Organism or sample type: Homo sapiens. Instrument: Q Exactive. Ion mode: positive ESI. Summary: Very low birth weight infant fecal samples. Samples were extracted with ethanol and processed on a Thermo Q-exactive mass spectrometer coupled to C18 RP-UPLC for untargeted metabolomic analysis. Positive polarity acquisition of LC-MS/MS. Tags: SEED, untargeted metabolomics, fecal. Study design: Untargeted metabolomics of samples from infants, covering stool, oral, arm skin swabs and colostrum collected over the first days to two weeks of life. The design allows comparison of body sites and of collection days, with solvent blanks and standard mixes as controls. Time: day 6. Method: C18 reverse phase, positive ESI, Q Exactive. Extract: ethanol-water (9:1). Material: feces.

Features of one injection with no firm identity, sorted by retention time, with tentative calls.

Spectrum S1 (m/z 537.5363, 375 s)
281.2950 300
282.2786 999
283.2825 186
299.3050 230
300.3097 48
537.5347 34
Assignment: Tentatively N-[2-(hexadecanoylamino)ethyl]hexadecanamide, CCCCCCCCCCCCCCCC(=O)NCCNC(=O)CCCCCCCCCCCCCCC or a related isomer (C34H68N2O2, [M+H]+). Class: Fatty Acyls.
Candidates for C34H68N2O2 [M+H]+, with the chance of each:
- N-[2-(hexadecanoylamino)ethyl]hexadecanamide, CCCCCCCCCCCCCCCC(=O)NCCNC(=O)CCCCCCCCCCCCCCC: 0.68
- not listed: 0.32
Peak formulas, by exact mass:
- 281.2950 C18H37N2+
- 282.2786 C18H36NO+
- 299.3050 C18H39N2O+
- 537.5347 precursor

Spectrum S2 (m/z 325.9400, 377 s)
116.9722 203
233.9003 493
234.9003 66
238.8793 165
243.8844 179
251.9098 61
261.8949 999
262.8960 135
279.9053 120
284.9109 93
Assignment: Reads as inorganic or metal-containing ion.

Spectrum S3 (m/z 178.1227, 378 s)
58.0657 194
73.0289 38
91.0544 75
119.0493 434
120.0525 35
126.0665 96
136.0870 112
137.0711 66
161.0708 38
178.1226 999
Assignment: Best ion formula, uncertain: C11H16NO+.
Candidates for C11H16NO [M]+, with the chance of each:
- (2-formylphenyl)methyl-trimethylazanium, C[N+](C)(C)Cc1ccccc1C=O: 0.08
- (3-formylphenyl)methyl-trimethylazanium, C[N+](C)(C)Cc1cccc(C=O)c1: 0.06
- (4-formylphenyl)methyl-trimethylazanium, C[N+](C)(C)Cc1ccc(C=O)cc1: 0.03
- not listed: 0.83
Peak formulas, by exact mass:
- 58.0657 C3H8N+
- 91.0544 C7H7+ (loss of C4H9NO)
- 119.0493 C8H7O+ (loss of C3H9N)
- 178.1226 precursor

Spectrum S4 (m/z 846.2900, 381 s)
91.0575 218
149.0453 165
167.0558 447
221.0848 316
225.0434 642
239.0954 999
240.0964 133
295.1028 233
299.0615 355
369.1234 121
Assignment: Reads as siloxane background ion.

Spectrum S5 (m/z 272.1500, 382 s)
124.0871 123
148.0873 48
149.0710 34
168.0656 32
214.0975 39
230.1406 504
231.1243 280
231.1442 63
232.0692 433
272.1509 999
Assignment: Best ion formula, uncertain: C14H18N5O+. This ion alone may not settle the call.
Peak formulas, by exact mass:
- 124.0871 C6H10N3+
- 148.0873 C8H10N3+
- 149.0710 C8H9N2O+
- 214.0975 C12H12N3O+ (loss of C2H6N2)
- 230.1406 C12H16N5+ (loss of C2H2O)
- 231.1243 C12H15N4O+ (loss of C2H3N)
- 272.1509 precursor

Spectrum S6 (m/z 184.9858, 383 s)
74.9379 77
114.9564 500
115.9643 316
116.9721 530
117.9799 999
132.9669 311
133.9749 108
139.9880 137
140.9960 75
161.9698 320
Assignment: Reads as inorganic or metal-containing ion.

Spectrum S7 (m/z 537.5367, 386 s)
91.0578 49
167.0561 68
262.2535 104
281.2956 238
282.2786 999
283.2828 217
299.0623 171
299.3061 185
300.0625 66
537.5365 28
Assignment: Tentatively N-[2-(hexadecanoylamino)ethyl]hexadecanamide, CCCCCCCCCCCCCCCC(=O)NCCNC(=O)CCCCCCCCCCCCCCC or a related isomer (C34H68N2O2, [M+H]+). Class: Fatty Acyls.
Candidates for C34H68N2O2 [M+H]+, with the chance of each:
- N-[2-(hexadecanoylamino)ethyl]hexadecanamide, CCCCCCCCCCCCCCCC(=O)NCCNC(=O)CCCCCCCCCCCCCCC: 0.65
- not listed: 0.35
Peak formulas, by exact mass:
- 262.2535 C18H32N+
- 281.2956 C18H37N2+
- 282.2786 C18H36NO+
- 299.3061 C18H39N2O+
- 537.5365 precursor

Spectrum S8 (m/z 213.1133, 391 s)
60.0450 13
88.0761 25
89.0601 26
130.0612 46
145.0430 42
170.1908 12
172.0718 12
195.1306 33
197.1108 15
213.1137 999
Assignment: Best ion formula, uncertain: C12H13N4+. This ion alone may not settle the call.

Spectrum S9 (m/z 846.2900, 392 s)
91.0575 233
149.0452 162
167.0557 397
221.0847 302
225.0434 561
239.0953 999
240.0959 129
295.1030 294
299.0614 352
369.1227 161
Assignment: Reads as siloxane background ion.

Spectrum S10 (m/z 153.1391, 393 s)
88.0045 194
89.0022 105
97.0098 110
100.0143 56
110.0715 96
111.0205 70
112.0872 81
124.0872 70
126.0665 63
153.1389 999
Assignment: Best ion formula, uncertain: C9H17N2+. This scan alone may not settle the call.

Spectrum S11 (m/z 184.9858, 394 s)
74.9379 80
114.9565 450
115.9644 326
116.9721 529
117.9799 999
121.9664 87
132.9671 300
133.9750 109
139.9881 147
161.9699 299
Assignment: Reads as inorganic or metal-containing ion.

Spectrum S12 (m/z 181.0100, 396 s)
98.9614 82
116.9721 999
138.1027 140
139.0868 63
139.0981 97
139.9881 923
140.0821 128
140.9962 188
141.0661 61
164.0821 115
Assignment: No annotation.

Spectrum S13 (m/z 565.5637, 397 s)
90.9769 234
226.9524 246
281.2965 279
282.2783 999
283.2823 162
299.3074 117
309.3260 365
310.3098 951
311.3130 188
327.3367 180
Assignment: Likely N-[2-(hexadecanoylamino)ethyl]octadecanamide, CCCCCCCCCCCCCCCCCC(=O)NCCNC(=O)CCCCCCCCCCCCCCC or a close isomer (C36H72N2O2, [M+H]+). Class: Fatty Acyls.
Candidates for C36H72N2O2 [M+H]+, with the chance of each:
- N-[2-(hexadecanoylamino)ethyl]octadecanamide, CCCCCCCCCCCCCCCCCC(=O)NCCNC(=O)CCCCCCCCCCCCCCC: 0.72
- not listed: 0.28
Peak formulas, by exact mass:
- 281.2965 C18H37N2+
- 282.2783 C18H36NO+
- 299.3074 C18H39N2O+
- 309.3260 C20H41N2+
- 310.3098 C20H40NO+
- 327.3367 C20H43N2O+

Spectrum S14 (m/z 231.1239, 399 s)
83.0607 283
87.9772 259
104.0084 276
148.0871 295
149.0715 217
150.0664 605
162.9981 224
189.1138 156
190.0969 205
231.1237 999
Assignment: Composition C12H15N4O+; not identified further. This scan alone may not settle the call.
Peak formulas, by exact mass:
- 83.0607 C4H7N2+
- 148.0871 C8H10N3+ (loss of C4H5NO)
- 149.0715 C8H9N2O+ (loss of C4H6N2)
- 150.0664 C7H8N3O+ (loss of C5H7N)
- 189.1138 C10H13N4+ (loss of C2H2O)
- 190.0969 C10H12N3O+ (loss of C2H3N)
- 231.1237 precursor

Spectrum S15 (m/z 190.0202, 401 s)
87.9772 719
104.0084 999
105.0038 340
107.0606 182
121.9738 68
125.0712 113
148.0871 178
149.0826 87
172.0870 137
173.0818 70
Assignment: Not annotated.

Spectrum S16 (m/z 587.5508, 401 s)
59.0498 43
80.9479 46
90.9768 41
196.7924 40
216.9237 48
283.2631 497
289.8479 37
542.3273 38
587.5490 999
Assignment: Tentatively N-[2-(hexadecanoylamino)ethyl]octadecanamide, CCCCCCCCCCCCCCCCCC(=O)NCCNC(=O)CCCCCCCCCCCCCCC or a related isomer (C36H72N2O2, [M+Na]+). This ion alone may not settle the call.
Peak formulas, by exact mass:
- 59.0498 C3H7O+
- 283.2631 C18H35O2+
- 587.5490 precursor

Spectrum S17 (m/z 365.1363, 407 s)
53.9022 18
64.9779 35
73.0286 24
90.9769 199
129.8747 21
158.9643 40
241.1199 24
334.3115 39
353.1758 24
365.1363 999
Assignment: Composition C20H22NaO5+; not identified further. This ion alone may not settle the call.

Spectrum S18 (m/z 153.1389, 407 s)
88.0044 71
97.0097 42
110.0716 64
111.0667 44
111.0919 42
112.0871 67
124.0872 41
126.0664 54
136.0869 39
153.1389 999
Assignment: Best ion formula, uncertain: C9H17N2+. This scan alone may not settle the call.

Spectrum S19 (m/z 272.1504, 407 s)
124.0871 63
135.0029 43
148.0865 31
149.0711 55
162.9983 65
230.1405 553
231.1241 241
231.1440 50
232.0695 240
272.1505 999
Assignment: Best ion formula, uncertain: C14H18N5O+. This ion alone may not settle the call.
Peak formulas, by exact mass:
- 124.0871 C6H10N3+
- 148.0865 C8H10N3+
- 149.0711 C8H9N2O+
- 230.1405 C12H16N5+ (loss of C2H2O)
- 231.1241 C12H15N4O+ (loss of C2H3N)
- 272.1505 precursor

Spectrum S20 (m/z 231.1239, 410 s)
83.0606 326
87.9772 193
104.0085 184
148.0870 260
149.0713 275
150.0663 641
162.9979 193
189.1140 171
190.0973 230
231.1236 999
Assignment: Composition C12H15N4O+; not identified further. This scan alone may not settle the call.
Peak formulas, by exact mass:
- 83.0606 C4H7N2+
- 148.0870 C8H10N3+ (loss of C4H5NO)
- 149.0713 C8H9N2O+ (loss of C4H6N2)
- 150.0663 C7H8N3O+ (loss of C5H7N)
- 189.1140 C10H13N4+ (loss of C2H2O)
- 190.0973 C10H12N3O+ (loss of C2H3N)
- 231.1236 precursor

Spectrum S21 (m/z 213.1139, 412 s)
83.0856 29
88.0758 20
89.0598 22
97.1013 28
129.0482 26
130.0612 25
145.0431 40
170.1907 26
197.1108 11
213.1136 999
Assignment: Best ion formula, uncertain: C12H13N4+. This ion alone may not settle the call.

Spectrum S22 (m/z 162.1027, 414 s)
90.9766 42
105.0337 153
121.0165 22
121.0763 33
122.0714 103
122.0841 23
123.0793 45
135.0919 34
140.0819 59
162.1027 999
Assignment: Likely formula C9H11N3 ([M+H]+, ion C9H12N3+).

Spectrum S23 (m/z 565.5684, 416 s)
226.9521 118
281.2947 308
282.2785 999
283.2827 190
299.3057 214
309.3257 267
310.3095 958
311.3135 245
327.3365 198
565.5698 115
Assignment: Likely N-[2-(hexadecanoylamino)ethyl]octadecanamide, CCCCCCCCCCCCCCCCCC(=O)NCCNC(=O)CCCCCCCCCCCCCCC or a close isomer (C36H72N2O2, [M+H]+). Class: Fatty Acyls.
Candidates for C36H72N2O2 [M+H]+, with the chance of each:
- N-[2-(hexadecanoylamino)ethyl]octadecanamide, CCCCCCCCCCCCCCCCCC(=O)NCCNC(=O)CCCCCCCCCCCCCCC: 0.73
- not listed: 0.27
Peak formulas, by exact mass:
- 281.2947 C18H37N2+
- 282.2785 C18H36NO+
- 299.3057 C18H39N2O+
- 309.3257 C20H41N2+
- 310.3095 C20H40NO+
- 327.3365 C20H43N2O+
- 565.5698 precursor

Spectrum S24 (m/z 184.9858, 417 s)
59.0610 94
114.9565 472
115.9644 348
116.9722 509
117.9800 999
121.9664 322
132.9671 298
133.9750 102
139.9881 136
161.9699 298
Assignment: Reads as inorganic or metal-containing ion.

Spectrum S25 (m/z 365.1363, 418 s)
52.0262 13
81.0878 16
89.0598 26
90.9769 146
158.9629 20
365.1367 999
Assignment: Best ion formula, uncertain: C20H22NaO5+. This ion alone may not settle the call.

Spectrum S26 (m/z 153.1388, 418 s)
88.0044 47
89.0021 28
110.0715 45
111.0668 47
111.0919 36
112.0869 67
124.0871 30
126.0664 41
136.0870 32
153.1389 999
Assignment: Best ion formula, uncertain: C9H17N2+. This scan alone may not settle the call.

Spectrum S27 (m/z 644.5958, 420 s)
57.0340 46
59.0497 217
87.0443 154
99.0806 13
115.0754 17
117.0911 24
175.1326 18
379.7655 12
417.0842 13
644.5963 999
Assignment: Probably Cer 40:1;O2, C40H79NO3, as [M+Na]+. This ion alone may not settle the call.
Peak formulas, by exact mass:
- 57.0340 C3H5O+
- 59.0497 C3H7O+
- 87.0443 C4H7O2+
- 99.0806 C6H11O+
- 115.0754 C6H11O2+
- 117.0911 C6H13O2+
- 175.1326 C9H19O3+
- 644.5963 precursor

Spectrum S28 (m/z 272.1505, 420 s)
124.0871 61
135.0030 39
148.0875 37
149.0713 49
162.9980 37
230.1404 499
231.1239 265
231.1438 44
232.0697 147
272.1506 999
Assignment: Best ion formula, uncertain: C14H18N5O+. This ion alone may not settle the call.
Peak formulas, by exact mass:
- 124.0871 C6H10N3+
- 148.0875 C8H10N3+
- 149.0713 C8H9N2O+
- 230.1404 C12H16N5+ (loss of C2H2O)
- 231.1239 C12H15N4O+ (loss of C2H3N)
- 272.1506 precursor

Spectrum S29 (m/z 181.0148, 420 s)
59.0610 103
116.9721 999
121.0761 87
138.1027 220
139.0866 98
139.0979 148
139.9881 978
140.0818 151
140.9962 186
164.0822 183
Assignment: Probably not a sample metabolite as such: nickel adduct ion, NiC6H9N3+.

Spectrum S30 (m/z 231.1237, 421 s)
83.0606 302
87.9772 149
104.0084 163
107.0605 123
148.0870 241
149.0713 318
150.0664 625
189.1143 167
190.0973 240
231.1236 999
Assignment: Composition C12H15N4O+; not identified further. This scan alone may not settle the call.
Peak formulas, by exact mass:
- 83.0606 C4H7N2+
- 107.0605 C6H7N2+
- 148.0870 C8H10N3+ (loss of C4H5NO)
- 149.0713 C8H9N2O+ (loss of C4H6N2)
- 150.0664 C7H8N3O+ (loss of C5H7N)
- 189.1143 C10H13N4+ (loss of C2H2O)
- 190.0973 C10H12N3O+ (loss of C2H3N)
- 231.1236 precursor
